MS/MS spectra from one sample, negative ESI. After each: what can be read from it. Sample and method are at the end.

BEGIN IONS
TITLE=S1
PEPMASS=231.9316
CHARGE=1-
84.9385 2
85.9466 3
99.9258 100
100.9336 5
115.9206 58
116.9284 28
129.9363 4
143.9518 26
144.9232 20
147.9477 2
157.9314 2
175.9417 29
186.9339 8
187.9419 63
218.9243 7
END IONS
Likely inorganic or metal-containing ion. It comes off at 9.7 min. Energy setting: 57.

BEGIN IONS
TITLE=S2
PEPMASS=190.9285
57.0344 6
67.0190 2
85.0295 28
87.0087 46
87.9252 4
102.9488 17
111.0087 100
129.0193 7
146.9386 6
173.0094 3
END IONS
Likely inorganic or metal-containing ion. The spectrum may be mixed. It comes off at 9.7 min. Energy setting: 57.

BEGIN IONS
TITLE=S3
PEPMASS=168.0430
78.9591 100 O3P- (loss of C4H11NO)
168.0424 4 C4H11NO4P- (precursor)
END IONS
C4H11NO4P-; most likely C4H12NO4P as [M-H]-. No structure assigned. A better scan would help confirm this. It comes off at 9.8 min. Energy setting: 57.
Possible structures for C4H12NO4P [M-H]- (probability): Demanyl phosphate, CN(C)CCOP(=O)(O)O 0.28 | 3-aminobutan-2-yl dihydrogen phosphate, CC(N)C(C)OP(=O)(O)O 0.09 | 2-(ethylamino)ethyl dihydrogen phosphate, CCNCCOP(=O)(O)O 0.06 | other 0.57

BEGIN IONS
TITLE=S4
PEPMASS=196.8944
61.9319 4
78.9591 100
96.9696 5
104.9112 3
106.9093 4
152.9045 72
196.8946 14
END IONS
Likely inorganic or metal-containing ion. A better scan would help confirm this. It comes off at 9.8 min. Energy setting: 57.

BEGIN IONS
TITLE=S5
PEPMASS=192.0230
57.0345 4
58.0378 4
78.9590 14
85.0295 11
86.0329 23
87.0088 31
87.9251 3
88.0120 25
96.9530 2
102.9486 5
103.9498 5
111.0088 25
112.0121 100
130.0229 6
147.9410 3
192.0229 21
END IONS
Ion formula C6H7O7-; adduct and structure open. What was isolated is the M+1 isotope of that ion. It comes off at 9.8 min. Energy setting: 57.

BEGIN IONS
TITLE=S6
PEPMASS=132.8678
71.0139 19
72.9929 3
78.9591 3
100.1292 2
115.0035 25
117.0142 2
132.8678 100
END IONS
No formula scored well. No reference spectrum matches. The spectrum may be mixed. It comes off at 9.8 min. Energy setting: 57.

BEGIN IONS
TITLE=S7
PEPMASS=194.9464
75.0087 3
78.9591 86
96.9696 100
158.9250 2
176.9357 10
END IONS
Likely inorganic or metal-containing ion. It comes off at 9.8 min. Energy setting: 57.

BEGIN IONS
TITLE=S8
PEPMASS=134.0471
65.0141 6 C3HN2- (loss of C2H3N3)
77.0256 5
92.0254 7 C4H2N3- (loss of CH2N2)
107.0363 33 C4H3N4- (loss of HCN)
134.0471 100 C5H4N5- (precursor)
END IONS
Likely Adenine, Nc1nc[nH]c2ncnc1-2 or a close isomer (C5H5N5, [M-H]-). It comes off at 9.8 min. Energy setting: 57.
Possible structures for C5H5N5 [M-H]- (probability): Adenine, Nc1nc[nH]c2ncnc1-2 0.47 | other 0.53

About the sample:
Species: Homo sapiens; Rickettsia parkeri
MS platform: Thermo Q Exactive HF hybrid Orbitrap
Material: A549 cells
Treatment: Rickettsia parkeri infection
Strain: A549
Time: 4 days
Sample metadata: genotype: Rickettsia parkeri & human
Study: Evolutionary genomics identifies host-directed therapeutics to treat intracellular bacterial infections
